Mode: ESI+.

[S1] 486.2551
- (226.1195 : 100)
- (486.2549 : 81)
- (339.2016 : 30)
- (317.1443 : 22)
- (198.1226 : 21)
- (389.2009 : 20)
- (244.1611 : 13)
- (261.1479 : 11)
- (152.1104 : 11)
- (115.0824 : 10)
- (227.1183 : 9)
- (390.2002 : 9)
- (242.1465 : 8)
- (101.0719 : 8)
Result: Best ion formula, uncertain: C21H36N5O8+. RT 67 s.
Peaks:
101.0719 C4H9N2O+
198.1226 C9H16N3O2+
227.1183 C14H15N2O+
242.1465 C6H20N5O5+
261.1479 C16H21O3+
317.1443 C12H21N4O6+
389.2009 C16H29N4O7+ loss of C5H7NO
486.2549 C21H36N5O8+ precursor
Chance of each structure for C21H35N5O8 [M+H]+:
CCC(C)C(NC(=O)C(CCC(=O)O)NC(=O)C(CCC(N)=O)NC(=O)C1CCCN1)C(=O)O, p=14%
not listed, p=86%

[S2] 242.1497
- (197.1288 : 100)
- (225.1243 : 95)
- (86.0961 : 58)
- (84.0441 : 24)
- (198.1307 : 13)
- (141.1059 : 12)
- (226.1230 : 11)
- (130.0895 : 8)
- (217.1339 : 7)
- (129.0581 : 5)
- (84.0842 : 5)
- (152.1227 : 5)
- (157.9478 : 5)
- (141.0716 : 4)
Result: Tentatively CC(C)CC1NC(=O)C(CCC(N)=O)NC1=O or a related isomer (C11H19N3O3, [M+H]+). Class: Carboxylic acids and derivatives. RT 67 s.
Peaks:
84.0441 C4H6NO+
86.0961 C5H12N+
197.1288 C10H17N2O2+ loss of CH3NO
225.1243 C11H17N2O3+ loss of NH3
Chance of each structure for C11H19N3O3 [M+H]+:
CC(C)CC1NC(=O)C(CCC(N)=O)NC1=O, p=59%
3-(5-butan-2-yl-3,6-dioxopiperazin-2-yl)propanamide, CCC(C)C1NC(=O)C(CCC(N)=O)NC1=O (in silico), p=3%
not listed, p=38%

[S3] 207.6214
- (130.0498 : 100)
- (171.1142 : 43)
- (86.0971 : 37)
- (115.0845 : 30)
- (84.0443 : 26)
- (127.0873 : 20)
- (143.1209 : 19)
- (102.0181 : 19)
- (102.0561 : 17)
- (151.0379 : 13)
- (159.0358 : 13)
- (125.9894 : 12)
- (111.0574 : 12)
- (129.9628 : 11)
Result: Not annotated. RT 69 s.

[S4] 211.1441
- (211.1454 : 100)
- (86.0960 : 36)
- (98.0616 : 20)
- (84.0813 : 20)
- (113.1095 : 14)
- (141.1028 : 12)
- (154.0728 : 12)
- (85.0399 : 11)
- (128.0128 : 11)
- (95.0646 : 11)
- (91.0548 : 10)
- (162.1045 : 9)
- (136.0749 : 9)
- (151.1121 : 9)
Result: Low-mass fragments fit 151.1121 C10H15O+, 141.1028 C7H13N2O+, 91.0548 C7H7+, 86.0960 C5H12N+, 85.0399 C3H5N2O+, 84.0813 C5H10N+. Commonly read as 91.0548 (benzyl or tropylium), 86.0960 (leucine or isoleucine immonium), 84.0813 (lysine or pipecolate immonium), though other structures fit. RT 70 s.

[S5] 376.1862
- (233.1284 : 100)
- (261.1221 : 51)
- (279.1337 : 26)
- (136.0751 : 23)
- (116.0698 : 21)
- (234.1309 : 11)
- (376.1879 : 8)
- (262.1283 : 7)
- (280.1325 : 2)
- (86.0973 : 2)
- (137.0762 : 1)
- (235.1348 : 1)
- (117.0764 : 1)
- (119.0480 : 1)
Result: Likely Pro-Tyr-Pro, O=C(NC(Cc1ccc(O)cc1)C(=O)N1CCCC1C(=O)O)C1CCCN1 or a close isomer (C19H25N3O5, [M+H]+). RT 71 s.
Peaks:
116.0698 C5H10NO2+
136.0751 C8H10NO+
233.1284 C13H17N2O2+
261.1221 C14H17N2O3+
279.1337 C14H19N2O4+ loss of C5H7NO
376.1879 C19H26N3O5+ precursor
Chance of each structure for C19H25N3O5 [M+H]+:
Pro-Tyr-Pro, O=C(NC(Cc1ccc(O)cc1)C(=O)N1CCCC1C(=O)O)C1CCCN1, p=74%
not listed, p=26%

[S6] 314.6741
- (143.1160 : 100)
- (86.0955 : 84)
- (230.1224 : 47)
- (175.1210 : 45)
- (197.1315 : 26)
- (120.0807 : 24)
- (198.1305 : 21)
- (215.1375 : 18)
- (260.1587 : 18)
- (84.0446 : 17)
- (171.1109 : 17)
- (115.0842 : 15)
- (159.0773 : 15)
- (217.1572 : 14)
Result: Low-mass fragments fit 86.0955 C5H12N+, 84.0446 C4H6NO+. Commonly read as 86.0955 (leucine or isoleucine immonium), 84.0446 (glutamate or glutamine fragment), though other structures fit. RT 72 s.

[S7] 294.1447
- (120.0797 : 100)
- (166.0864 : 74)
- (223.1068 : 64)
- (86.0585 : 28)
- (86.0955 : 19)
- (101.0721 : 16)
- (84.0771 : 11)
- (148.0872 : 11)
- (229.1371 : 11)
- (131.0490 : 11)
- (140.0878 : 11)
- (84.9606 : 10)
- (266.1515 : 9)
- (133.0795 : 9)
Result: Likely formula C14H19N3O4 ([M+H]+, ion C14H20N3O4+). Class: Carboxylic acids and derivatives. RT 72 s.
Peaks:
86.0955 C5H12N+
120.0797 C8H10N+
131.0490 C9H7O+
148.0872 C8H10N3+
166.0864 C9H12NO2+
223.1068 C11H15N2O3+ loss of C3H5NO
Chance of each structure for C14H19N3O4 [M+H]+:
Ala-Gly-Phe, CC(N)C(=O)NCC(=O)NC(Cc1ccccc1)C(=O)O, p=14%
NCC(=O)NCCC(=O)NC(Cc1ccccc1)C(=O)O, p=9%
Gln-Phe, NC(=O)CCC(N)C(=O)NC(Cc1ccccc1)C(=O)O, p=4%
CNCC(=O)NCC(=O)NC(Cc1ccccc1)C(=O)O (in silico), p=3%
not listed, p=70%

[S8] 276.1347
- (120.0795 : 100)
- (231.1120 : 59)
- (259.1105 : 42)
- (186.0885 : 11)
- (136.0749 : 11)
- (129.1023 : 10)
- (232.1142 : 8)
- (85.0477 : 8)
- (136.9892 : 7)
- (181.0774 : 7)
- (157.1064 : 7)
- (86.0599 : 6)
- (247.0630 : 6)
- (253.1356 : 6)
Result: Likely formula C14H17N3O3 ([M+H]+, ion C14H18N3O3+). RT 74 s.
Peaks:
86.0599 C4H8NO+
120.0795 C8H10N+
129.1023 C6H13N2O+
136.0749 C8H10NO+
231.1120 C13H15N2O2+ loss of CH3NO

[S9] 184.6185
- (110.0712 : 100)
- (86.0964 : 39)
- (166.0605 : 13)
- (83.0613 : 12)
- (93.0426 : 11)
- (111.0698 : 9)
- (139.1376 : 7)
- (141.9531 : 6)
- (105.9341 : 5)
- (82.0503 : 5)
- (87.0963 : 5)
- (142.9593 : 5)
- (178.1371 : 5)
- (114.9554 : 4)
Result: Unknown. RT 74 s.

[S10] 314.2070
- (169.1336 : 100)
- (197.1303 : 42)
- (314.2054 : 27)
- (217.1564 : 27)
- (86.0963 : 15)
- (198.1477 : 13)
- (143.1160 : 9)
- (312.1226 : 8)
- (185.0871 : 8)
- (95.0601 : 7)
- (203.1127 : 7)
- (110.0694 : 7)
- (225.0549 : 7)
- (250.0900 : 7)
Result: Likely formula C15H27N3O4 ([M+H]+, ion C15H28N3O4+). RT 74 s.
Peaks:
86.0963 C5H12N+
95.0601 C5H7N2+
169.1336 C9H17N2O+
198.1477 C11H20NO2+
217.1564 C13H19N3+•
314.2054 C15H28N3O4+ precursor
Chance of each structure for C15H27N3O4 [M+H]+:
Pro-Val-Val, CC(C)C(NC(=O)C(NC(=O)C1CCCN1)C(C)C)C(=O)O, p=20%
not listed, p=80%

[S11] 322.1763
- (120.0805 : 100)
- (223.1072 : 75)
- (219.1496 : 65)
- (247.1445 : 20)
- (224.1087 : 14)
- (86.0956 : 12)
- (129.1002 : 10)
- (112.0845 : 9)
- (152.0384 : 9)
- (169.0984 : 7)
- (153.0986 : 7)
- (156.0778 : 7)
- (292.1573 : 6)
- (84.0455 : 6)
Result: Likely Val-Phe-Gly, CC(C)C(N)C(=O)NC(Cc1ccccc1)C(=O)NCC(=O)O or a close isomer (C16H23N3O4, [M+H]+). Class: Polypeptides. RT 76 s.
Peaks:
86.0956 C5H12N+
120.0805 C8H10N+
219.1496 C13H19N2O+
223.1072 C11H15N2O3+ loss of C5H9NO
247.1445 C14H19N2O2+ loss of C2H5NO2
Chance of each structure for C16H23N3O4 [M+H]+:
Val-Phe-Gly, CC(C)C(N)C(=O)NC(Cc1ccccc1)C(=O)NCC(=O)O, p=74%
not listed, p=26%

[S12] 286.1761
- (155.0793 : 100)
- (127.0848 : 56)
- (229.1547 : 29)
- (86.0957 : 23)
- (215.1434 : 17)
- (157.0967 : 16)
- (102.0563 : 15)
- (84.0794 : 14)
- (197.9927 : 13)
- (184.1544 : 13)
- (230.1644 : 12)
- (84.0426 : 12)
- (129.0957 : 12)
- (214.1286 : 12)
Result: Low-mass fragments fit 86.0957 C5H12N+, 84.0794 C5H10N+. Commonly read as 86.0957 (leucine or isoleucine immonium), though other structures fit. RT 77 s.

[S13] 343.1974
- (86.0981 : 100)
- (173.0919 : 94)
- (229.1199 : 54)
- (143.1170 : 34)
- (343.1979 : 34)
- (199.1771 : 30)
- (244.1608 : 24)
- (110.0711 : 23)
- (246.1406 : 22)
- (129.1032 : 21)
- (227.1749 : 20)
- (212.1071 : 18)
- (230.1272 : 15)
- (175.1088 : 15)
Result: Ion formula C15H27N4O5+; adduct and structure open. This scan alone may not settle the call. RT 77 s.

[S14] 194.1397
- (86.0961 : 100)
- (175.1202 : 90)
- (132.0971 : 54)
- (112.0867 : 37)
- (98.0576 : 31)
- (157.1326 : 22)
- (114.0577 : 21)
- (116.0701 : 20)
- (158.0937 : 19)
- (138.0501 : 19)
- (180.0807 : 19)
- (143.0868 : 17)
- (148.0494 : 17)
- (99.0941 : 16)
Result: Best ion formula, uncertain: C8H20NO4+. This scan alone may not settle the call. RT 79 s.

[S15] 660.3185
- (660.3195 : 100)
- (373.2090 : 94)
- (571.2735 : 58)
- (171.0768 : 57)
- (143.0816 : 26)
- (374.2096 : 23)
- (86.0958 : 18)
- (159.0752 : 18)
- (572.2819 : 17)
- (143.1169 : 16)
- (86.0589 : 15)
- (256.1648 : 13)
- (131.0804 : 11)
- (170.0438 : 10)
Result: Best ion formula, uncertain: C27H46N7O12+. RT 81 s.
Peaks:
86.0589 C4H8NO+
86.0958 C5H12N+
131.0804 C5H11N2O2+
143.0816 C6H11N2O2+
143.1169 C7H15N2O+
159.0752 C6H11N2O3+
170.0438 C7H8NO4+
171.0768 C7H11N2O3+
256.1648 C12H22N3O3+
660.3195 C27H46N7O12+ precursor

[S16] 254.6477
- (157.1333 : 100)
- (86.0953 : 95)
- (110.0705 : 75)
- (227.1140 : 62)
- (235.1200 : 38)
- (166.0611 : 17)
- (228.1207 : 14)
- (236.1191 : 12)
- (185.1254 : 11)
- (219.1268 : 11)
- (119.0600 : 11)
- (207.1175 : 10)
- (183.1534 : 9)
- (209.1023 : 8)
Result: No annotation. RT 81 s.

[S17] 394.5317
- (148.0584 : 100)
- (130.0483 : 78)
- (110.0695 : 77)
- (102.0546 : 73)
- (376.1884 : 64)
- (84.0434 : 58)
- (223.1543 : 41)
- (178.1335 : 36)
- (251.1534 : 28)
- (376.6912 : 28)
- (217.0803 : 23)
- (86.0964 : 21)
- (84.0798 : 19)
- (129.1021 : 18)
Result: Low-mass fragments fit 102.0546 C4H8NO2+, 86.0964 C5H12N+, 84.0798 C5H10N+. Commonly read as 86.0964 (leucine or isoleucine immonium), 84.0798 (lysine or pipecolate immonium), though other structures fit. RT 82 s.

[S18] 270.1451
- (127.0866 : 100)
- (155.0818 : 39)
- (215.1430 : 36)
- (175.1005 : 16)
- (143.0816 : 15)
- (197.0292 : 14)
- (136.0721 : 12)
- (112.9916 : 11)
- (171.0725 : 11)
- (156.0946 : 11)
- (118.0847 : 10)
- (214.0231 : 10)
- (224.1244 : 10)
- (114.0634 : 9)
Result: Best ion formula, uncertain: C12H20N3O4+. RT 82 s.
Peaks:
118.0847 C5H12NO2+
127.0866 C6H11N2O+
136.0721 C3H10N3O3+
143.0816 C6H11N2O2+
155.0818 C7H11N2O2+

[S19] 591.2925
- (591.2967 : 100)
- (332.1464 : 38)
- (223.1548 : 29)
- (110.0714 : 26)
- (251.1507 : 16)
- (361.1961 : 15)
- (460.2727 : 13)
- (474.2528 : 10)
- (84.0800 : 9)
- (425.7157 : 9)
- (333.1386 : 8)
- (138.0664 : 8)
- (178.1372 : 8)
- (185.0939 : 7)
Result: Low-mass fragments fit 84.0800 C5H10N+. Commonly read as 84.0800 (lysine or pipecolate immonium), though other structures fit. RT 82 s.

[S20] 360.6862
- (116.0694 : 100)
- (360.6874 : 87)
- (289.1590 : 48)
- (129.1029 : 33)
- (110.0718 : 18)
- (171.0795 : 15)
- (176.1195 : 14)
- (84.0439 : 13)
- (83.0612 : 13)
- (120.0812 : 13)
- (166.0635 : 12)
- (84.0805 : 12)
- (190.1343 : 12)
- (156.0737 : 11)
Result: Low-mass fragments fit 129.1029 C6H13N2O+, 120.0812 C8H10N+, 116.0694 C5H10NO2+, 84.0805 C5H10N+, 84.0439 C4H6NO+, 83.0612 C4H7N2+. RT 86 s.

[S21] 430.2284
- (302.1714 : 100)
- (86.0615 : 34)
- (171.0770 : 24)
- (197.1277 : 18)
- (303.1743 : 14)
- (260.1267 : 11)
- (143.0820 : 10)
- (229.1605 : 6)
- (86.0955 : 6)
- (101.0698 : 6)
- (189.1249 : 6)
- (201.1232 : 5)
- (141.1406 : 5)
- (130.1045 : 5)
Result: Likely formula C18H31N5O7 ([M+H]+, ion C18H32N5O7+). Class: Carboxylic acids and derivatives. This scan alone may not settle the call. RT 86 s.
Peaks:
86.0955 C5H12N+
101.0698 C4H9N2O+
143.0820 C6H11N2O2+
171.0770 C7H11N2O3+
197.1277 C10H17N2O2+
201.1232 C9H17N2O3+
260.1267 C15H18NO3+
302.1714 C13H24N3O5+
Chance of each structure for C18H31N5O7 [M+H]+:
CC(C)CC(NC(=O)CN)C(=O)N1CC(O)CC1C(=O)NCC(=O)NC(C)C(=O)O (in silico), p=8%
CCC(C)C(NC(=O)CN)C(=O)N1CC(O)CC1C(=O)NCC(=O)NC(C)C(=O)O (in silico), p=3%
not listed, p=89%

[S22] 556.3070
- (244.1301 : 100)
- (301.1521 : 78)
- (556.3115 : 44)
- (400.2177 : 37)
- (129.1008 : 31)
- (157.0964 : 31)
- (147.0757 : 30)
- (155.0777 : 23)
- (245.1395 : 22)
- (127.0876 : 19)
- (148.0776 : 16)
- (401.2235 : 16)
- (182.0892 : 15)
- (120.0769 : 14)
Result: Likely formula C24H41N7O8 ([M+H]+, ion C24H42N7O8+). This scan alone may not settle the call. RT 87 s.
Peaks:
120.0769 C3H10N3O2+
147.0757 C5H11N2O3+
157.0964 C7H13N2O2+
400.2177 C17H30N5O6+
556.3115 C24H42N7O8+ precursor

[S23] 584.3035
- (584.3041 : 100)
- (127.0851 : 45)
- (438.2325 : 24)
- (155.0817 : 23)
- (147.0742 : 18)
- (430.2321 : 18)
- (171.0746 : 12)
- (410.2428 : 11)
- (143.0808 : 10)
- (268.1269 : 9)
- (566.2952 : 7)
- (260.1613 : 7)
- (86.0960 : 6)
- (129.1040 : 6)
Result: Likely formula C25H41N7O9 ([M+H]+, ion C25H42N7O9+). This scan alone may not settle the call. RT 87 s.
Peaks:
86.0960 C5H12N+
143.0808 C6H11N2O2+
155.0817 C7H11N2O2+
430.2321 C23H32N3O5+
566.2952 C25H40N7O8+ loss of H2O
584.3041 C25H42N7O9+ precursor

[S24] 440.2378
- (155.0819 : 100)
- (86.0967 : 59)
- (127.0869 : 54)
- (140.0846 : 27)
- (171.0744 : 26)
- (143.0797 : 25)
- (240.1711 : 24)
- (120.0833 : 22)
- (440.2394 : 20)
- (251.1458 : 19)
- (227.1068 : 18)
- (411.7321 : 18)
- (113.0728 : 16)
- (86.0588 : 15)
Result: Low-mass fragments fit 127.0869 C6H11N2O+, 86.0967 C5H12N+, 86.0588 C4H8NO+. Commonly read as 86.0967 (leucine or isoleucine immonium), though other structures fit. RT 88 s.

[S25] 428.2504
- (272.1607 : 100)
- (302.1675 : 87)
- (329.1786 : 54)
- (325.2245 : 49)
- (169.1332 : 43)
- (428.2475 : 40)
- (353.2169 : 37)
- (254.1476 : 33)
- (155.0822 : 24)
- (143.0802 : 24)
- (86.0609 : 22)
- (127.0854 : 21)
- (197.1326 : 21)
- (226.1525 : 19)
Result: Tentatively CC(C)C(N)C(=O)N1CCCC1C(=O)NCC(=O)NC(C(=O)NCC(=O)O)C(C)C or a related isomer (C19H33N5O6, [M+H]+). Class: Polypeptides. RT 91 s.
Peaks:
86.0609 C4H8NO+
127.0854 C6H11N2O+
143.0802 C6H11N2O2+
155.0822 C7H11N2O2+
169.1332 C9H17N2O+
197.1326 C15H17+
254.1476 C12H20N3O3+
272.1607 C12H22N3O4+
329.1786 C14H25N4O5+ loss of C5H9NO
353.2169 C17H29N4O4+ loss of C2H5NO2
428.2475 C19H34N5O6+ precursor
Chance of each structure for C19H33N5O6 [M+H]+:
CC(C)C(N)C(=O)N1CCCC1C(=O)NCC(=O)NC(C(=O)NCC(=O)O)C(C)C, p=18%
CC(C)C(N)C(=O)NCC(=O)N1CCCC1C(=O)NC(C(=O)NCC(=O)O)C(C)C (in silico), p=6%
not listed, p=76%

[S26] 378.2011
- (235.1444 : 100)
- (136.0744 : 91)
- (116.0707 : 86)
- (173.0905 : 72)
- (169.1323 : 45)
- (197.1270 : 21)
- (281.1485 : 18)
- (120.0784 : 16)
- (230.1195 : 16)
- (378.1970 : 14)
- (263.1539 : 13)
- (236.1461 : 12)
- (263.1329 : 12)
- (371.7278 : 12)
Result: Tentatively Tyr-Val-Pro, CC(C)C(NC(=O)C(N)Cc1ccc(O)cc1)C(=O)N1CCCC1C(=O)O or a related isomer (C19H27N3O5, [M+H]+). Class: Carboxylic acids and derivatives. RT 91 s.
Peaks:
116.0707 C5H10NO2+
136.0744 C8H10NO+
169.1323 C9H17N2O+
173.0905 C7H13N2O3+
197.1270 C10H17N2O2+
235.1444 C13H19N2O2+
263.1539 C18H19N2+
281.1485 C14H21N2O4+ loss of C5H7NO
378.1970 C19H28N3O5+ precursor
Chance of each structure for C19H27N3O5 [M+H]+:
Tyr-Val-Pro, CC(C)C(NC(=O)C(N)Cc1ccc(O)cc1)C(=O)N1CCCC1C(=O)O, p=63%
Val-Tyr-Pro, CC(C)C(N)C(=O)NC(Cc1ccc(O)cc1)C(=O)N1CCCC1C(=O)O, p=6%
not listed, p=31%

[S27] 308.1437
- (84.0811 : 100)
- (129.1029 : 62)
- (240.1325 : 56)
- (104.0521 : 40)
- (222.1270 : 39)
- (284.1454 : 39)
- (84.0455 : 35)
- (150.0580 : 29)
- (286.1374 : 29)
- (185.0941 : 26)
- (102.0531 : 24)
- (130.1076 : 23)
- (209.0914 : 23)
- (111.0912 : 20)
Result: Low-mass fragments fit 129.1029 C6H13N2O+, 111.0912 C6H11N2+, 84.0811 C5H10N+. Commonly read as 84.0811 (lysine or pipecolate immonium), though other structures fit. RT 92 s.

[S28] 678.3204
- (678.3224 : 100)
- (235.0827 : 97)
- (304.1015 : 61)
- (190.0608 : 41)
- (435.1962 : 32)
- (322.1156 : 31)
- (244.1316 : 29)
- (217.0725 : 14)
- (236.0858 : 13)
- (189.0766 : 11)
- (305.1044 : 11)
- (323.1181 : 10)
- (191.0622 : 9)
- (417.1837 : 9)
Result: Best ion formula, uncertain: C29H44N9O10+. RT 94 s.
Peaks:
190.0608 C9H8N3O2+
235.0827 C10H11N4O3+
678.3224 C29H44N9O10+ precursor

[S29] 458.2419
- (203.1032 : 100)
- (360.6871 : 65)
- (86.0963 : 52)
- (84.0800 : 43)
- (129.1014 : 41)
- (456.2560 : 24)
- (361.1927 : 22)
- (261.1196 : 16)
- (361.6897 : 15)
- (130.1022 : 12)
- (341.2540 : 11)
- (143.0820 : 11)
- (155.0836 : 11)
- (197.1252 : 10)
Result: Low-mass fragments fit 86.0963 C5H12N+, 84.0800 C5H10N+. Commonly read as 86.0963 (leucine or isoleucine immonium), 84.0800 (lysine or pipecolate immonium), though other structures fit. RT 96 s.

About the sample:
Species named by the depositors: Homo sapiens
MS platform: maXis
Material: culture supernatant
Medium: brain heart infusion broth
Method: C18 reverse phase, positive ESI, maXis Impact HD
Strain: Actinomyces johnsonii F0510
Extract: SPE, 100% methanol elution
Setting: aerobic
Title: HMP cultures full set
Keywords: bacteria, cultures, gut
